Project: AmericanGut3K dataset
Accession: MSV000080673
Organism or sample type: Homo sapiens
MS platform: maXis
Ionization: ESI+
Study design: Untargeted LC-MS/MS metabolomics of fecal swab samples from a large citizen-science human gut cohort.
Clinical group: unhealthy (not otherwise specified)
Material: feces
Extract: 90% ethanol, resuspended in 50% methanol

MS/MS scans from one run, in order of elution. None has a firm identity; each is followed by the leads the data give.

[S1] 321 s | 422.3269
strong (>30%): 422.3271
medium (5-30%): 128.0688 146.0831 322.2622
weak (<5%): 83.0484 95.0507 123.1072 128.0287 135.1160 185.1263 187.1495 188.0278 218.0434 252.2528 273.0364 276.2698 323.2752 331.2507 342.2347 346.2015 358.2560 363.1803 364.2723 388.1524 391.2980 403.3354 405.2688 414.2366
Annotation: Neutral losses: C6H10O4 to 276.2698. Fragments with one fitting formula: 135.1160 C10H15+.

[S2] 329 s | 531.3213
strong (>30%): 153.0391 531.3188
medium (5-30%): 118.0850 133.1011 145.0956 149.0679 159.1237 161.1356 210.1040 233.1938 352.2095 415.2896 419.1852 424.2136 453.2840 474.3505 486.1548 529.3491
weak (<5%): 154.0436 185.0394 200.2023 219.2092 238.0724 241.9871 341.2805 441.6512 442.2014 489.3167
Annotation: Fragments with one fitting formula: 133.1011 C10H13+, 118.0850 C5H12NO2+.

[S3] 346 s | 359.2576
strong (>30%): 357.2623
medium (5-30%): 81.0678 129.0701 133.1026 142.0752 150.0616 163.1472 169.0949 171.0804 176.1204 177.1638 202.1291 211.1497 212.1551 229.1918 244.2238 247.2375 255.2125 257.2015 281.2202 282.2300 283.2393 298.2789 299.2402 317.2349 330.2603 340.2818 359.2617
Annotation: Best ion formula, uncertain: C23H35O3+. Much of the strong signal is not assigned to this ion.

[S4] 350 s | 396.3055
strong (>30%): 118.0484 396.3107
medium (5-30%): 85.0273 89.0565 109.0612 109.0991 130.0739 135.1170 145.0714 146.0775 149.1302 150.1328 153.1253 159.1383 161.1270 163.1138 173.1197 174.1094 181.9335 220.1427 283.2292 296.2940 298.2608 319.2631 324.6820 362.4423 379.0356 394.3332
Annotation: Fragments with one fitting formula: 159.1383 C9H19O2+, 135.1170 C10H15+.

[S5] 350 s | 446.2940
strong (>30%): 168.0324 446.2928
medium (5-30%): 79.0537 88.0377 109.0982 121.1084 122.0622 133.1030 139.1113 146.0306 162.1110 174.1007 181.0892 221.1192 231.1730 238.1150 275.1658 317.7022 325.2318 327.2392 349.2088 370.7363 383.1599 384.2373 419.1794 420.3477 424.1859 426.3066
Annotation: Best ion formula, uncertain: C23H44NO5S+. This scan alone may not settle the call.

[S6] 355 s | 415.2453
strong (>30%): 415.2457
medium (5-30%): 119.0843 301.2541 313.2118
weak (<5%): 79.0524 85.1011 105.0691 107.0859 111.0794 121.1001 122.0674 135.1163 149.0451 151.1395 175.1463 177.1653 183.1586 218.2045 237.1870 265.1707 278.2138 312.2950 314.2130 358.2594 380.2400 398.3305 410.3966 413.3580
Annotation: Best ion formula, uncertain: C25H35O5+. This scan alone may not settle the call.

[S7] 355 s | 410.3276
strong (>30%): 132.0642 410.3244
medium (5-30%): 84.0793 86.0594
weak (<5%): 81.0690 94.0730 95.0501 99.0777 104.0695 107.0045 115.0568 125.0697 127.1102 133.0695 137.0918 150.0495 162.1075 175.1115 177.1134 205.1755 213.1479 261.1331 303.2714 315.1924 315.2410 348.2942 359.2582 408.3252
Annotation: Best ion formula, uncertain: C24H44NO4+. This scan alone may not settle the call. Confidence 0.79.
Peak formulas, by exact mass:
- 410.3244 precursor
- 132.0642 C5H10NO3+
- 86.0594 C4H8NO+

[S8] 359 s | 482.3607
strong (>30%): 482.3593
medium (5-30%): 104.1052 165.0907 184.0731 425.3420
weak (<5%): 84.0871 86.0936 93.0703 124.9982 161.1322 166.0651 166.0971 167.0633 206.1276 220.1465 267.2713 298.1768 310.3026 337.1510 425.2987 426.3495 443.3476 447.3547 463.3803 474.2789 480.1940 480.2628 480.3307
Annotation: Composition C24H53NO6P+; not identified further. This scan alone may not settle the call.
